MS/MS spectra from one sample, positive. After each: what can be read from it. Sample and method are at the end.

Spectrum(Id=1, PrecursorCharge="1+", PrecMz=218.1141, data=[(83.061, 246, "C4H7N2+ (C4H9NO4 lost)"), (84.045, 562, "C4H6NO+ (C4H10N2O3 lost)"), (84.081, 66, "C5H10N+ (C3H6N2O4 lost)"), (89.071, 157, "C3H9N2O+ (C5H7NO3 lost)"), (90.055, 361, "C3H8NO2+ (C5H8N2O2 lost)"), (98.060, 67, "C5H8NO+ (C3H8N2O3 lost)"), (101.071, 116, "C4H9N2O+ (C4H7NO3 lost)"), (102.055, 522, "C4H8NO2+ (C4H8N2O2 lost)"), (110.060, 55, "C6H8NO+ (C2H8N2O3 lost)"), (115.087, 482, "C5H11N2O+ (C3H5NO3 lost)"), (119.081, 90, "C4H11N2O2+ (C4H5NO2 lost)"), (126.055, 38), (127.086, 37), (128.107, 77, "C7H14NO+ (CH2N2O3 lost)"), (129.066, 265, "C5H9N2O2+ (C3H7NO2 lost)"), (130.050, 636, "C5H8NO3+ (C3H8N2O lost)"), (138.055, 57, "C7H8NO2+ (CH8N2O2 lost)"), (143.081, 263, "C6H11N2O2+ (C2H5NO2 lost)"), (147.076, 1000, "C5H11N2O3+ (C3H5NO lost)"), (154.098, 37), (155.081, 469, "C7H11N2O2+ (CH5NO2 lost)"), (156.065, 54, "C7H10NO3+ (CH6N2O lost)"), (166.049, 30), (166.946, 43), (173.092, 729, "C7H13N2O3+ (CH3NO lost)"), (173.128, 92), (183.077, 135, "C8H11N2O3+ (H2O + NH3 lost)"), (184.061, 226), (184.956, 68), (194.943, 284), (200.103, 706, "C8H14N3O3+ (H2O lost)"), (201.087, 792, "C8H13N2O4+ (NH3 lost)"), (201.124, 70), (212.952, 87), (218.116, 160)])
ID: [M+H]+ of C8H15N3O4; a weak lead is Alanyl-l-glutamine, CC(N)C(=O)NC(CCC(N)=O)C(=O)O or something close to it. Class: Carboxylic acids and derivatives. tR 1.0 min.
Structure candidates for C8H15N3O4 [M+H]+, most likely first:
- Alanyl-l-glutamine, CC(N)C(=O)NC(CCC(N)=O)C(=O)O (0.54)
- none of these (0.46)

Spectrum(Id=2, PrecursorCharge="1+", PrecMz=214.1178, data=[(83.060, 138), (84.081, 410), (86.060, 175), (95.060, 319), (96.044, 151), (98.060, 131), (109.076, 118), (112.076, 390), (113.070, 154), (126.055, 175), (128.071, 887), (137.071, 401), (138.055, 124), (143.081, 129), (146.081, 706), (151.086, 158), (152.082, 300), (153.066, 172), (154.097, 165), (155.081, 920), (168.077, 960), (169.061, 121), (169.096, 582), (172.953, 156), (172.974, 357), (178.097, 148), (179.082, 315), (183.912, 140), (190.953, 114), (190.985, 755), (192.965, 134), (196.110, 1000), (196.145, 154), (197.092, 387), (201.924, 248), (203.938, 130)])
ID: Precursor loses NH3 to 197.092, H2O + NH3 to 179.082, CH3NO to 169.096, C2H6O to 168.077. By mass alone: 169.061 C7H9N2O3+, 154.097 C7H12N3O+, 146.081 C6H12NO3+, 143.081 C6H11N2O2+, 113.070 C5H9N2O+, 109.076 C6H9N2+, 95.060 C5H7N2+, 86.060 C4H8NO+, 84.081 C5H10N+, 83.060 C4H7N2+. No confident formula. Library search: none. tR 1.0 min.

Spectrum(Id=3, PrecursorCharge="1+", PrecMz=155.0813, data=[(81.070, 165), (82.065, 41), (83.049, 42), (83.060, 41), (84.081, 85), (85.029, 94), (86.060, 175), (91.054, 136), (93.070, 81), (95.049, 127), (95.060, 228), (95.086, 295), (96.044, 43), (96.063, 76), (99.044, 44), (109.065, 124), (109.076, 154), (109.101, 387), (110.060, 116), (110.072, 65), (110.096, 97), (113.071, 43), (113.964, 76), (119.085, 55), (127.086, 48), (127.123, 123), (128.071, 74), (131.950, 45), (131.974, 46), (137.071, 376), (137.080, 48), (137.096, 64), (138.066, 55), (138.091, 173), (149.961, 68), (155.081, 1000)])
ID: Likely formula C7H10N2O2 ([M+H]+, ion C7H11N2O2+). tR 1.0 min.

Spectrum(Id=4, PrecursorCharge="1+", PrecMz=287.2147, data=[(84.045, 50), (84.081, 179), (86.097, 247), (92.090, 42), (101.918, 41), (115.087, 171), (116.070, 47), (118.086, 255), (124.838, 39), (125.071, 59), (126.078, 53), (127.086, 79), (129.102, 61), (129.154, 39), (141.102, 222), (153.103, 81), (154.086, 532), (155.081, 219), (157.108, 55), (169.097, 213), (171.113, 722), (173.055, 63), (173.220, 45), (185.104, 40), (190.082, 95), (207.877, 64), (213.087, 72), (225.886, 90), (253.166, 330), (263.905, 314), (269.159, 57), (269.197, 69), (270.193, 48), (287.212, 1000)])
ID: By mass alone: 115.087 C5H11N2O+, 86.097 C5H12N+, 84.081 C5H10N+, 84.045 C4H6NO+. No confident formula. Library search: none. tR 1.1 min.

Spectrum(Id=5, PrecursorCharge="1+", PrecMz=220.0816, data=[(80.050, 71, "C5H6N+ (C3H8O6 lost)"), (84.044, 115, "C4H6NO+ (C4H8O5 lost)"), (90.019, 56, "C2H4NO3+ (C6H10O3 lost)"), (90.055, 175, "C3H8NO2+ (C5H6O4 lost)"), (93.034, 43, "C6H5O+ (C2H9NO5 lost)"), (94.065, 46, "C6H8N+ (C2H6O6 lost)"), (95.049, 86, "C6H7O+ (C2H7NO5 lost)"), (96.044, 52, "C5H6NO+ (C3H8O5 lost)"), (97.028, 58, "C5H5O2+ (C3H9NO4 lost)"), (110.060, 267, "C6H8NO+ (C2H6O5 lost)"), (111.044, 53, "C6H7O2+ (C2H7NO4 lost)"), (118.086, 42, "C5H12NO2+ (C3H2O4 lost)"), (120.044, 88, "C7H6NO+ (CH8O5 lost)"), (121.028, 109, "C7H5O2+ (CH9NO4 lost)"), (122.060, 663, "C7H8NO+ (CH6O5 lost)"), (123.044, 51, "C7H7O2+ (CH7NO4 lost)"), (124.039, 80, "C6H6NO2+ (C2H8O4 lost)"), (125.023, 53, "C6H5O3+ (C2H9NO3 lost)"), (129.066, 52), (130.050, 60, "C5H8NO3+ (C3H6O3 lost)"), (136.040, 73, "C7H6NO2+ (CH8O4 lost)"), (138.055, 250, "C7H8NO2+ (CH6O4 lost)"), (139.039, 87, "C7H7O3+ (CH7NO3 lost)"), (140.071, 153, "C7H10NO2+ (CH4O4 lost)"), (148.060, 73, "C5H10NO4+ (C3H4O2 lost)"), (149.064, 85), (155.034, 70, "C7H7O4+ (CH7NO2 lost)"), (156.065, 86, "C7H10NO3+ (CH2O2 + H2O lost)"), (166.050, 499, "C8H8NO3+ (3 H2O lost)"), (167.034, 256, "C8H7O4+ (2 H2O + NH3 lost)"), (184.060, 415, "C8H10NO4+ (2 H2O lost)"), (185.044, 77, "C8H9O5+ (H2O + NH3 lost)"), (196.939, 83), (202.071, 979, "C8H12NO5+ (H2O lost)"), (202.108, 47), (220.082, 1000, "precursor")])
ID: Likely formula C8H13NO6 ([M+H]+, ion C8H14NO6+). tR 1.1 min.

Spectrum(Id=6, PrecursorCharge="1+", PrecMz=360.1856, data=[(81.034, 39), (84.081, 128), (85.028, 725, "C4H5O2+"), (91.039, 531, "C3H7O3+"), (97.028, 316, "C5H5O2+"), (102.055, 36), (105.034, 270, "C7H5O+"), (109.028, 131, "C6H5O2+"), (110.060, 32), (115.039, 45, "C5H7O3+"), (115.086, 45), (118.086, 43), (127.039, 450, "C6H7O3+"), (129.102, 201), (145.049, 746, "C6H9O4+"), (154.086, 116, "C8H12NO2+"), (163.060, 1000, "C6H11O5+ (C7H19NO5 lost)"), (163.075, 511, "C10H11O2+ (C3H19NO8 lost)"), (181.071, 33), (218.871, 32), (242.280, 35), (245.964, 31)])
ID: Likely formula C13H26O10 ([M+NH4]+, ion C13H30NO10+). A better scan would help confirm this. tR 1.1 min.

Spectrum(Id=7, PrecursorCharge="1+", PrecMz=219.0974, data=[(84.044, 329, "C4H6NO+ (C4H9NO4 lost)"), (90.055, 277, "C3H8NO2+ (C5H7NO3 lost)"), (102.055, 186, "C4H8NO2+ (C4H7NO3 lost)"), (110.060, 118, "C6H8NO+ (C2H7NO4 lost)"), (130.050, 283, "C5H8NO3+ (C3H7NO2 lost)"), (148.060, 1000, "C5H10NO4+ (C3H5NO lost)"), (155.081, 118, "C7H11N2O2+ (CH2O2 + H2O lost)"), (173.092, 48, "C7H13N2O3+ (CH2O2 lost)"), (184.060, 67, "C8H10NO4+ (H2O + NH3 lost)"), (195.943, 36), (201.087, 249, "C8H13N2O4+ (H2O lost)"), (219.098, 148, "precursor")])
ID: [M+H]+ of C8H14N2O5; probably Alanine glutamate, CC(N)C(=O)NC(CCC(=O)O)C(=O)O or a near isomer. Class: Carboxylic acids and derivatives. tR 1.1 min.
Structure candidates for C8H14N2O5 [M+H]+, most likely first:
- Alanine glutamate, CC(N)C(=O)NC(CCC(=O)O)C(=O)O (0.80)
- none of these (0.20)

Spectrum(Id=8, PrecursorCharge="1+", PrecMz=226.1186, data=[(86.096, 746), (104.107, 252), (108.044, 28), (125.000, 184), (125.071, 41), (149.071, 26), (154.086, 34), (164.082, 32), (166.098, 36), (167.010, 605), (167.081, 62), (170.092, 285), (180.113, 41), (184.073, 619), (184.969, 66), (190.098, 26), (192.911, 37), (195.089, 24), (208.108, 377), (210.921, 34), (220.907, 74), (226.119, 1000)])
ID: Precursor loses H2O to 208.108. By mass alone: 104.107 C5H14NO+, 86.096 C5H12N+. No confident formula. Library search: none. tR 1.1 min.
